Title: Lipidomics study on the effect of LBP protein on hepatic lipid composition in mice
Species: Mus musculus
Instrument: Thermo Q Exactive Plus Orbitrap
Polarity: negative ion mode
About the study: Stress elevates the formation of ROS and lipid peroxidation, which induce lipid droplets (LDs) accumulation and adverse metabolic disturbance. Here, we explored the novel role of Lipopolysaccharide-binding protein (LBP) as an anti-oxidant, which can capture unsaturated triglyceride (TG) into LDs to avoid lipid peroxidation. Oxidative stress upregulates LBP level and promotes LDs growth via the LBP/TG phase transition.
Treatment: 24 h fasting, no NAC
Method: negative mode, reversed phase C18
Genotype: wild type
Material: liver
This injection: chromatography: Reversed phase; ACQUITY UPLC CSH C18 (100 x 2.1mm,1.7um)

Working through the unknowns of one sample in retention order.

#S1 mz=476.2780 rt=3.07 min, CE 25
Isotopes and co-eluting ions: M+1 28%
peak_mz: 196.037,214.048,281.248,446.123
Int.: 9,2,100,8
Assigned ions: 281.248 C18H33O2-, 196.037 C5H11NO5P-. Probably LPE 18:2, C23H44NO7P, as [M-H]-.

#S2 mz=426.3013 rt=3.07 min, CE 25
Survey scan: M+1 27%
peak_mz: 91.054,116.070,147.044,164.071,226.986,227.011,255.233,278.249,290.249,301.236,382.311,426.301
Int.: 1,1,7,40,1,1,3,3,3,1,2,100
Peaks explained: 382.311 C26H40NO-, 290.249 C19H32NO-, 278.249 C18H32NO-, 255.233 C16H31O2-, 164.071 C9H10NO2-, 147.044 C9H7O2-. Tentatively the lipid FA 18:2 amide of phenylalanine (C27H41NO3, [M-H]-).

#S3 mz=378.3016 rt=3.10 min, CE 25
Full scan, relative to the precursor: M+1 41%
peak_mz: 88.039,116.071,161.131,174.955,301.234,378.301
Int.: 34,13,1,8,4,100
Best ion formula, uncertain: C23H40NO3-.

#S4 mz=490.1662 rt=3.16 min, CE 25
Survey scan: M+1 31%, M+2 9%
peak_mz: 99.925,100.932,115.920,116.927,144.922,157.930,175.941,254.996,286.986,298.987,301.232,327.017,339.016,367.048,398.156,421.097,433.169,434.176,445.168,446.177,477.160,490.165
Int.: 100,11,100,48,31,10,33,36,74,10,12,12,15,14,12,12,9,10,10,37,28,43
Probably not a sample metabolite as such: iron adduct ion, FeC16H38N2O9S-.

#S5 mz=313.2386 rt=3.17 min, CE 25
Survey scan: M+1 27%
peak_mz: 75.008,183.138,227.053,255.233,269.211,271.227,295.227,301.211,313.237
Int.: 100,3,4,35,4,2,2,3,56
Likely formula C18H34O4 ([M-H]-, ion C18H33O4-).

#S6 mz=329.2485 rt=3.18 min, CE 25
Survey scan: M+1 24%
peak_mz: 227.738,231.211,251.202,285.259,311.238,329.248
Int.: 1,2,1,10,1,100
Precursor loses CO2 to 285.259. Peaks explained: 311.238 C22H31O-, 285.259 C21H33-, 251.202 C16H27O2-, 231.211 C17H27-. Probably FA 22:5, C22H34O2, as [M-H]-.

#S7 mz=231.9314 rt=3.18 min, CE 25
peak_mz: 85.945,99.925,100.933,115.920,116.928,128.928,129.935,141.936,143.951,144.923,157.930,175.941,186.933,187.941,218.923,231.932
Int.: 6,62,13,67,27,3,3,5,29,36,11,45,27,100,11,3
Likely inorganic or metal-containing ion.

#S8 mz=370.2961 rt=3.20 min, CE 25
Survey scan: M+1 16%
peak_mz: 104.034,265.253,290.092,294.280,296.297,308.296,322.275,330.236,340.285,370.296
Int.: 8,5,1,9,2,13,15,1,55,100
Precursor loses CH2O to 340.285. Main product ions: 340.285 C20H38NO3-, 322.275 C20H36NO2-. [M-H]- of C21H41NO4; probably Ser-C18:0, CCCCCCCCCCCCCCCCCC(=O)NC(CO)C(=O)O or a near isomer.
Chance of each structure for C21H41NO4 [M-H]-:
Ser-C18:0, CCCCCCCCCCCCCCCCCC(=O)NC(CO)C(=O)O, p=0.79
something else, p=0.21

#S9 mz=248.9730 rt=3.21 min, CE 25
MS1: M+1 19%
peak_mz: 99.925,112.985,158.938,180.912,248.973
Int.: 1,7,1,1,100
Likely inorganic or metal-containing ion. This scan alone may not settle the call.

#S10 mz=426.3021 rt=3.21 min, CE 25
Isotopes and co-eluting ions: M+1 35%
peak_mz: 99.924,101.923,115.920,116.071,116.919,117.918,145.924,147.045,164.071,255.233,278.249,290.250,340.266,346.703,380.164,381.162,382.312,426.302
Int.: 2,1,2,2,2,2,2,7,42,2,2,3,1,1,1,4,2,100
Tentatively the lipid FA 18:2 amide of phenylalanine (C27H41NO3, [M-H]-).

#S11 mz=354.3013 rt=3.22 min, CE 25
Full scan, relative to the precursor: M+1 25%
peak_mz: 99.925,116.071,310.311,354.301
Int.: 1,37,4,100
Precursor loses CO2 to 310.311. Peaks explained: 310.311 C20H40NO-, 116.071 C5H10NO2-. Tentatively N-Palmitoyl valine, CCCCCCCCCCCCCCCC(=O)NC(C(=O)O)C(C)C or a related isomer (C21H41NO3, [M-H]-). Likely class: Carboxylic acids and derivatives.
Chance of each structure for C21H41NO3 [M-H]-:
N-Palmitoyl valine, CCCCCCCCCCCCCCCC(=O)NC(C(=O)O)C(C)C, p=0.57
2-(hexadecanoylamino)pentanoic acid, CCCCCCCCCCCCCCCC(=O)NC(CCC)C(=O)O, p=0.06
something else, p=0.37

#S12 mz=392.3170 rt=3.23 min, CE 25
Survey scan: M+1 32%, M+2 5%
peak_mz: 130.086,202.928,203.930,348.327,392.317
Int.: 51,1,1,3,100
Probably FA 18:2 amide of leucine, C24H43NO3, as [M-H]-. This scan alone may not settle the call.

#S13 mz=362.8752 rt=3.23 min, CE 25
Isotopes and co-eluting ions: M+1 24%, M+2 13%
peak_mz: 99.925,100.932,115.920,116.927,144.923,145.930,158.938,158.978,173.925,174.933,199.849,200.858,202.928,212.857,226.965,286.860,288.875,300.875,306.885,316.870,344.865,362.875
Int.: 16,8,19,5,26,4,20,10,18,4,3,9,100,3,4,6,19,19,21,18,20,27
Likely inorganic or metal-containing ion.

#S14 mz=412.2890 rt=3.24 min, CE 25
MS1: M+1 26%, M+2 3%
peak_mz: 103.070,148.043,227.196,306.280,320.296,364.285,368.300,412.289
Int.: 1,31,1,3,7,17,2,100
Precursor loses CH4S to 364.285. Fragments: 364.285 C22H38NO3-, 320.296 C21H38NO-, 148.043 C5H10NO2S-. Tentatively the lipid FA 18:1 amide of methionine (C23H43NO3S, [M-H]-).

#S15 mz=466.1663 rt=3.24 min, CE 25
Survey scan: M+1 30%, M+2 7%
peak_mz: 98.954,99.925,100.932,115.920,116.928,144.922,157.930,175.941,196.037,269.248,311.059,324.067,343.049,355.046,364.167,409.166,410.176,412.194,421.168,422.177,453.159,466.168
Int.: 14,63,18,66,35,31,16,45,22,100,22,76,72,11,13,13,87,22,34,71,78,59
Precursor loses CO2 to 422.177. No confident formula. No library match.

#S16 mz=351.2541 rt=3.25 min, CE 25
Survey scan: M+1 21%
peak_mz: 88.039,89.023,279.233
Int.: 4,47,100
Best ion formula, uncertain: C21H35O4-.

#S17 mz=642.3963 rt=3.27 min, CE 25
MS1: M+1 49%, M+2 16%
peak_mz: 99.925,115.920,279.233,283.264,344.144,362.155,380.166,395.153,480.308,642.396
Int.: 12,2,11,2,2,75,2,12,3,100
Ranked ion formulas (unconfirmed): C44H52NO3-, score 0.74. If right, neutral C44H53NO3, [M-H]-. Assuming C44H52NO3-: main product ions: 362.155 C26H20NO-, 279.233 C18H31O2-. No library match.

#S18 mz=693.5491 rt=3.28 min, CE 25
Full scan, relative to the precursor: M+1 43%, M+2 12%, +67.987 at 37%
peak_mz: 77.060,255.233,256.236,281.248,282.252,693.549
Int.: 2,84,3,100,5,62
Ranked ion formulas (unconfirmed): C44H74N2O2P-, score 0.21. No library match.

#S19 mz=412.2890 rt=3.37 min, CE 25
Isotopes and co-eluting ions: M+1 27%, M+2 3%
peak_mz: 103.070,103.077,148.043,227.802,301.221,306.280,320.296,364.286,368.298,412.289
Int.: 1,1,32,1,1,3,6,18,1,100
Precursor loses CH4S to 364.286. Tentatively the lipid FA 18:1 amide of methionine (C23H43NO3S, [M-H]-).

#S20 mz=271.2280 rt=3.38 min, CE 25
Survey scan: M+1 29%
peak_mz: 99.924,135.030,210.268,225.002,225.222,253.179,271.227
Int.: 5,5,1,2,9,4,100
Precursor loses CH2O2 to 225.222. Composition C16H31O3-; not identified further.

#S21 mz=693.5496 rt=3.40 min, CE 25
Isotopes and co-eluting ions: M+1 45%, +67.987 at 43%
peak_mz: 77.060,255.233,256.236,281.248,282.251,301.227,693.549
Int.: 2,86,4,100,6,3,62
Ranked ion formulas (unconfirmed): C42H77O5S-, score 0.09. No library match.

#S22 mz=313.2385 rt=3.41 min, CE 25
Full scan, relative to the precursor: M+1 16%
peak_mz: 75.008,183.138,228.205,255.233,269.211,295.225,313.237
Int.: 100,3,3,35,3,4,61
Likely formula C18H34O4 ([M-H]-, ion C18H33O4-).
